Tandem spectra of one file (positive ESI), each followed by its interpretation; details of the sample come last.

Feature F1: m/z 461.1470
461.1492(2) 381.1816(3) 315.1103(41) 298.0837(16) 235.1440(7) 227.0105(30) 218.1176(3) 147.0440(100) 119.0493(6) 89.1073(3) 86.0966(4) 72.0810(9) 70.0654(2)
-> Candidate ion formulas, none certain: C22H26N2O7P+ (100% of fragment height). Top candidate: [M+H]+ of C22H25N2O7P. Assuming C22H26N2O7P+: assigned ions: 315.1103 C13H20N2O5P+, 298.0837 C13H17NO5P+, 235.1440 C13H19N2O2+, 227.0105 C9H8O5P+, 147.0440 C9H7O2+, 119.0493 C8H7O+, 72.0810 C4H10N+. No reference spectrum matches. Retention 3.0 min.

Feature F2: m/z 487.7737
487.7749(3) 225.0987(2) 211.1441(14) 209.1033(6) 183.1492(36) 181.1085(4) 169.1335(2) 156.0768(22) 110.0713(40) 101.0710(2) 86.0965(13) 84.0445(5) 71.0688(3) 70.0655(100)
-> Fragments with one fitting formula: 156.0768 C6H10N3O2+, 110.0713 C5H8N3+, 86.0965 C5H12N+, 70.0655 C4H8N+. No formula scored well. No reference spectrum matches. Retention 3.1 min.

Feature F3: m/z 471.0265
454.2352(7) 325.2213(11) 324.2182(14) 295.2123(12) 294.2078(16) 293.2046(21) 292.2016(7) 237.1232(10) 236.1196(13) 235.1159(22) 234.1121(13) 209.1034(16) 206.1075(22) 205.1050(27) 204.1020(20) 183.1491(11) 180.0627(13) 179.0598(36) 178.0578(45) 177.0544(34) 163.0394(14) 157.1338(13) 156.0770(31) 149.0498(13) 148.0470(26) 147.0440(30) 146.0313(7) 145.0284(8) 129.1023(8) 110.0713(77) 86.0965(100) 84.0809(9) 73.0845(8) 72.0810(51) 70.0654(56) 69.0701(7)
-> Fragments with one fitting formula: 157.1338 C8H17N2O+, 156.0770 C6H10N3O2+, 129.1023 C6H13N2O+, 110.0713 C5H8N3+, 86.0965 C5H12N+, 84.0809 C5H10N+, 72.0810 C4H10N+, 70.0654 C4H8N+, 69.0701 C5H9+. No formula scored well. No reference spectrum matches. Retention 3.1 min.

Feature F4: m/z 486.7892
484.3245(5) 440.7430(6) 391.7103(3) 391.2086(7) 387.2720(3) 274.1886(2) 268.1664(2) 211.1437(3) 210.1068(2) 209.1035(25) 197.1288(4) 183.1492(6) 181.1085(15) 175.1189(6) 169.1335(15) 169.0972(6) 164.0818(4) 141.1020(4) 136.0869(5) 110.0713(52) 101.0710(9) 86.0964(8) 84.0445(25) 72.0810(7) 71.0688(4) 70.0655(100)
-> Fragments with one fitting formula: 169.1335 C9H17N2O+, 169.0972 C8H13N2O2+, 136.0869 C7H10N3+, 110.0713 C5H8N3+, 101.0710 C4H9N2O+, 86.0964 C5H12N+, 84.0445 C4H6NO+, 72.0810 C4H10N+, 70.0655 C4H8N+. No formula scored well. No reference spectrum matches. Retention 3.1 min.

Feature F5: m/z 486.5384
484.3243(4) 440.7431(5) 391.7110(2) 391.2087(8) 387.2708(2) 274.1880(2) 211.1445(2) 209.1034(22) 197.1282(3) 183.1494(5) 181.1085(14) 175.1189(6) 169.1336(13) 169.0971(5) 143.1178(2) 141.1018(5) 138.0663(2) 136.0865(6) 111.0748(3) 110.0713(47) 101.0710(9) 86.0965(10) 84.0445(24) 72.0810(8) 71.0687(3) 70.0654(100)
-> Fragments with one fitting formula: 169.1336 C9H17N2O+, 169.0971 C8H13N2O2+, 136.0865 C7H10N3+, 110.0713 C5H8N3+, 101.0710 C4H9N2O+, 86.0965 C5H12N+, 84.0445 C4H6NO+, 72.0810 C4H10N+, 70.0654 C4H8N+. No formula scored well. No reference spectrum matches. Retention 3.1 min.

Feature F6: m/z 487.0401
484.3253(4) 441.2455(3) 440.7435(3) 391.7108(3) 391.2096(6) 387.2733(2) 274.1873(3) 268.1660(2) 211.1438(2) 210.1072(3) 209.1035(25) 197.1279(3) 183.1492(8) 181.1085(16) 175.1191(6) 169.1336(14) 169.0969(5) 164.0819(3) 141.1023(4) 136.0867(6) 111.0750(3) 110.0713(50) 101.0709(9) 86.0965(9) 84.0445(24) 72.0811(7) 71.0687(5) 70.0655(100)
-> Fragments with one fitting formula: 169.1336 C9H17N2O+, 136.0867 C7H10N3+, 110.0713 C5H8N3+, 101.0709 C4H9N2O+, 86.0965 C5H12N+, 84.0445 C4H6NO+, 72.0811 C4H10N+, 70.0655 C4H8N+. No formula scored well. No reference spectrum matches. Retention 3.1 min.

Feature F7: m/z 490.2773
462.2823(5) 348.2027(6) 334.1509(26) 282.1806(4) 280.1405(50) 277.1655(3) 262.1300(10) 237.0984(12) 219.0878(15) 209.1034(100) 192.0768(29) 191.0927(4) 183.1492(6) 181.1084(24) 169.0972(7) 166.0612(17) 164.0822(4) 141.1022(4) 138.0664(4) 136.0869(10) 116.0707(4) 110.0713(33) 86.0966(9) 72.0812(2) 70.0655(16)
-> Best ion formula, uncertain: C23H36N7O5+. Retention 3.1 min.
Assigned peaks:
  70.0655 C4H8N+
  86.0966 C5H12N+
  110.0713 C5H8N3+
  136.0869 C7H10N3+
  141.1022 C7H13N2O+
  164.0822 C8H10N3O+
  166.0612 C7H8N3O2+
  169.0972 C8H13N2O2+
  181.1084 C8H13N4O+
  183.1492 C10H19N2O+
  191.0927 C9H11N4O+
  192.0768 C9H10N3O2+
  209.1034 C9H13N4O2+
  219.0878 C10H11N4O2+
  237.0984 C10H13N4O3+
  262.1300 C12H16N5O2+
  280.1405 C12H18N5O3+
  334.1509 C15H20N5O4+
  348.2027 C17H26N5O3+
  462.2823 C22H36N7O4+ (loss of CO)

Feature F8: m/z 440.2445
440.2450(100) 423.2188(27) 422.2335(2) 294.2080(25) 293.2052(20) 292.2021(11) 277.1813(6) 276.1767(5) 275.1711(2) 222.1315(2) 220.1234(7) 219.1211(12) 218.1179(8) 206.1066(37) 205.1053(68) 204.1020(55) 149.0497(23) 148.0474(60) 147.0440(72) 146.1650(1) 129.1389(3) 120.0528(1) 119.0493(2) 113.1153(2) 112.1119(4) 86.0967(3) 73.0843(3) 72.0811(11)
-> Neutral losses: NH3 to 423.2188. Fragments with one fitting formula: 72.0811 C4H10N+. No formula scored well. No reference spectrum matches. Retention 3.1 min.

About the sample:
Source given for the study: environmental samples
Mass spectrometer: Q Exactive
Run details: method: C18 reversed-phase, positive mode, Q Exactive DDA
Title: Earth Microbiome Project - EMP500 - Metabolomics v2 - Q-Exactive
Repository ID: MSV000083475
